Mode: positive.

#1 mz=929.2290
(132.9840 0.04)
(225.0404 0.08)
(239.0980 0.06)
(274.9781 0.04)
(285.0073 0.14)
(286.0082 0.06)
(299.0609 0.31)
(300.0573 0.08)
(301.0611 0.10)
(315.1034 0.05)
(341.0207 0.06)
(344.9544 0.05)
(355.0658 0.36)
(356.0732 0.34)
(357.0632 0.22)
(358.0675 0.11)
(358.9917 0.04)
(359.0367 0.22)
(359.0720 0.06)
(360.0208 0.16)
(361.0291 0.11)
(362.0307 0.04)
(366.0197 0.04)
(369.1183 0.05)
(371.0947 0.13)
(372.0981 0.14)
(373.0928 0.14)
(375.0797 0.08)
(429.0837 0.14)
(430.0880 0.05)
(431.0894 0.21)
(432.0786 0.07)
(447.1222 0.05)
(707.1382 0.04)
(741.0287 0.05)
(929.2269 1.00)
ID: Reads as siloxane background ion. Confidence 0.95. Elutes at 9.9 min.

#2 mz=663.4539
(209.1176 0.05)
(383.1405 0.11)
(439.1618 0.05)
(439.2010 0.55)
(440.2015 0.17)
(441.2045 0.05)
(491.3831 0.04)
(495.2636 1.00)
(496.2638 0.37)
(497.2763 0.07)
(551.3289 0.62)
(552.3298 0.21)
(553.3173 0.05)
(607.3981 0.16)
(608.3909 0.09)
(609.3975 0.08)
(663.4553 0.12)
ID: Best ion formula, uncertain: C42H64O4P+. This scan alone may not settle the call. Elutes at 10.3 min.

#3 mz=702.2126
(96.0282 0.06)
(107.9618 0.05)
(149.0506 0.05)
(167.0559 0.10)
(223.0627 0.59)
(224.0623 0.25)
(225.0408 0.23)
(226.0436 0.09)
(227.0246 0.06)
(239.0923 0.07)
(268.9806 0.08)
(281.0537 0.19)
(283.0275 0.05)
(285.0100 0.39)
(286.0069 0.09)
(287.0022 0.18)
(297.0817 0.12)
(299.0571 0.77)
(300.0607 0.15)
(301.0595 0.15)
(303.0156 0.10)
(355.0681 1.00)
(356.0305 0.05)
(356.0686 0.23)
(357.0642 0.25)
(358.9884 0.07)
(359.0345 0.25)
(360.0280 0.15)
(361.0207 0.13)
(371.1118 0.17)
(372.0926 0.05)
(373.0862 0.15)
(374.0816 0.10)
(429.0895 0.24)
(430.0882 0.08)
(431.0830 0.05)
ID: Candidate ion formulas, none certain: C30H35F3N3O13+ 0.09. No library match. Elutes at 8.6 min.

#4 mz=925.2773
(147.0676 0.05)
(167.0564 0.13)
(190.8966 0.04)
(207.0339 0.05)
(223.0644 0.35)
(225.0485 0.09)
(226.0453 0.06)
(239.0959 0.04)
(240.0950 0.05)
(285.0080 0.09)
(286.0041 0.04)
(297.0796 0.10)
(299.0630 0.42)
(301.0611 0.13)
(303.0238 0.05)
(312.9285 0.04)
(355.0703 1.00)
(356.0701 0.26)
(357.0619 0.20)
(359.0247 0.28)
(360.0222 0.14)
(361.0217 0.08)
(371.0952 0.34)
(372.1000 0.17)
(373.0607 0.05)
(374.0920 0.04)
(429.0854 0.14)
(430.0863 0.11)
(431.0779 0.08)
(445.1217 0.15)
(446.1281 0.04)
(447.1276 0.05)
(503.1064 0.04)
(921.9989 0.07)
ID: Reads as siloxane background ion. Confidence 0.95. Elutes at 9.9 min.

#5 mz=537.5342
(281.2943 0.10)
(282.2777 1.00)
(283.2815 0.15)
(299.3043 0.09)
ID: The ion is C34H69N2O2+. This scan alone may not settle the call. Elutes at 10.5 min.

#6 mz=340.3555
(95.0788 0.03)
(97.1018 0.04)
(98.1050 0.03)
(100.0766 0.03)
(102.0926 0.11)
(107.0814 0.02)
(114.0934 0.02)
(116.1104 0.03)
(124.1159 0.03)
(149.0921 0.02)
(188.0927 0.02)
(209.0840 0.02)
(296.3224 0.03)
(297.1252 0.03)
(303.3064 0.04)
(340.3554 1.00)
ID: No confident formula. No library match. Elutes at 8.9 min.

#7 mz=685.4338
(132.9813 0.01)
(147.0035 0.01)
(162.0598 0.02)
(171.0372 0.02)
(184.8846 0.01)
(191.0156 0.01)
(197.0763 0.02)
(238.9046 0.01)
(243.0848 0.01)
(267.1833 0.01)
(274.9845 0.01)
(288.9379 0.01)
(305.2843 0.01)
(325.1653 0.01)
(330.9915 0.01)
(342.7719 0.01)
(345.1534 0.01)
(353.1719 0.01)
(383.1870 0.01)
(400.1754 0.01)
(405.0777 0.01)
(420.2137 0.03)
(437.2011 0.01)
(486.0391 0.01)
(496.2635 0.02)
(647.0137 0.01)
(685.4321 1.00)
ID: Best ion formula, uncertain: C42H63NaO4P+. This ion alone may not settle the call. Elutes at 10.2 min.

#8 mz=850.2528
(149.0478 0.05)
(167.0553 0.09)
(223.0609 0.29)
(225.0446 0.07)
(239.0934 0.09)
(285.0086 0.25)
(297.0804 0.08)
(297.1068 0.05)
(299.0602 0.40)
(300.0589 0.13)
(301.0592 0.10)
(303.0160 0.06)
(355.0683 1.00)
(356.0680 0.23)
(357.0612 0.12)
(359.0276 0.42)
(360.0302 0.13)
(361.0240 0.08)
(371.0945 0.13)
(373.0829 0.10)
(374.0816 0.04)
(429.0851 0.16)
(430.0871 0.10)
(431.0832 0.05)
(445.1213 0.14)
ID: Reads as siloxane background ion. Confidence 0.95. Elutes at 9.4 min.

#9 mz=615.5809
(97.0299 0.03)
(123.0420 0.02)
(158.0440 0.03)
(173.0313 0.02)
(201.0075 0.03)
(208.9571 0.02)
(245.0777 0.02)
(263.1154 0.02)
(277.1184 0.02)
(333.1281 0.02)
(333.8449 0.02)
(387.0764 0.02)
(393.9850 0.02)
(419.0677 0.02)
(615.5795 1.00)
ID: The ion is C38H76N2NaO2+. This ion alone may not settle the call. Elutes at 9.6 min.

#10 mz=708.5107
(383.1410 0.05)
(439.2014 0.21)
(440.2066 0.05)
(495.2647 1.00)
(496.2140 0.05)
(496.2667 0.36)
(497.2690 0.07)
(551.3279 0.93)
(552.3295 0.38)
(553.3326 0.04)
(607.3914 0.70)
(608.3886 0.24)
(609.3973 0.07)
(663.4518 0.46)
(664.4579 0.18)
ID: Precursor loses C2H7N to 663.4518. Candidate ion formulas, none certain: C46H66N3O3+ 0.15. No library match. Elutes at 10.3 min.

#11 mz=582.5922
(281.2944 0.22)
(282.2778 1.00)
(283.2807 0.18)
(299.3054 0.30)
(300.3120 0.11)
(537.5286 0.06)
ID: Best ion formula, uncertain: C36H76N3O2+. Elutes at 10.4 min.

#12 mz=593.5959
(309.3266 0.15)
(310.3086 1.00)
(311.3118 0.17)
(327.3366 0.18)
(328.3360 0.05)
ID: Best ion formula, uncertain: C38H77N2O2+. This scan alone may not settle the call. Elutes at 9.6 min.

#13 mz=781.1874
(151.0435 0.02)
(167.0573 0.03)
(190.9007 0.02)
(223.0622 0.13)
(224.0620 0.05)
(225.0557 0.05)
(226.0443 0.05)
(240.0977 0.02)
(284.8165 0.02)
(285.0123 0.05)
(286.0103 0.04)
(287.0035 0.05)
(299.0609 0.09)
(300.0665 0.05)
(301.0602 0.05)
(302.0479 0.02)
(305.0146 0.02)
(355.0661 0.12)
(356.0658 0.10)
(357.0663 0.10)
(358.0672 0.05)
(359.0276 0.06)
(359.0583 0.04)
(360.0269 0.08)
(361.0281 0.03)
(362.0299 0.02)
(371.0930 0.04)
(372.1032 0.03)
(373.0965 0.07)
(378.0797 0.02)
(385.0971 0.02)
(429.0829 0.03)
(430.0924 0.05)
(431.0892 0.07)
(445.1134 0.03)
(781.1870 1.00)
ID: Reads as siloxane background ion. This scan alone may not settle the call. Confidence 0.93. Elutes at 9.0 min.

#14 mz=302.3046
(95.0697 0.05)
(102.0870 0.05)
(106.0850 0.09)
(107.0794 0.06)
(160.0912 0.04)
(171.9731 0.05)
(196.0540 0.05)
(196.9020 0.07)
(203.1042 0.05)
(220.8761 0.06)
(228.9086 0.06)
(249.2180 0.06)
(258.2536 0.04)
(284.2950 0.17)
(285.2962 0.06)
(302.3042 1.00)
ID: The ion is C18H40NO2+. This scan alone may not settle the call. Elutes at 5.5 min.

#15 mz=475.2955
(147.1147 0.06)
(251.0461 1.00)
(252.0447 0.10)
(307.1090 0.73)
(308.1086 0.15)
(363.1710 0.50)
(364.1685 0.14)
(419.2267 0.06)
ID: C28H44O4P+; most likely C28H43O4P as [M+H]+. No structure assigned. Class: Organic phosphoric acids and derivatives. Confidence 0.89. Elutes at 7.1 min.
Fragment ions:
  251.0461: C12H12O4P+
  307.1090: C16H20O4P+
  363.1710: C20H28O4P+
Ranked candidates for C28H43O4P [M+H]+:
  bis(2,4-ditert-butylphenyl) hydrogen phosphate, CC(C)(C)c1ccc(OP(=O)(O)Oc2ccc(C(C)(C)C)cc2C(C)(C)C)c(C(C)(C)C)c1, p=0.30
  bis(2,6-ditert-butylphenyl) hydrogen phosphate, CC(C)(C)c1cccc(C(C)(C)C)c1OP(=O)(O)Oc1c(C(C)(C)C)cccc1C(C)(C)C, p=0.07
  CC(C)(C)CC(C)(C)c1ccc(OP(=O)(O)Oc2ccc(C(C)(C)CC(C)(C)C)cc2)cc1, p=0.04
  bis(3,5-ditert-butylphenyl) hydrogen phosphate, CC(C)(C)c1cc(OP(=O)(O)Oc2cc(C(C)(C)C)cc(C(C)(C)C)c2)cc(C(C)(C)C)c1, p=0.03
  other, p=0.56

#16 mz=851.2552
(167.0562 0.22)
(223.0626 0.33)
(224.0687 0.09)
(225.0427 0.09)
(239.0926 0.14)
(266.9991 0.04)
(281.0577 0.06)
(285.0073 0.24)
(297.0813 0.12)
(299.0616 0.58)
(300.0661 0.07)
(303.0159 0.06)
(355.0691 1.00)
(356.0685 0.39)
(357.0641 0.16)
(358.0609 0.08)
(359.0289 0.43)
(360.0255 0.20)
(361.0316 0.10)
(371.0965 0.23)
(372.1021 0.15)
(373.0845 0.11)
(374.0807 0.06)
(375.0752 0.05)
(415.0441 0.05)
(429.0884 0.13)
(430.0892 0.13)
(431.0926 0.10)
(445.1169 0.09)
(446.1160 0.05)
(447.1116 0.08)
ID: Reads as siloxane background ion. Confidence 0.95. Elutes at 9.4 min.

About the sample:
Instrument: Q Exactive
Run type: blank
Title: Coral Organelles
Keywords: Coral, non-targted metabolomics
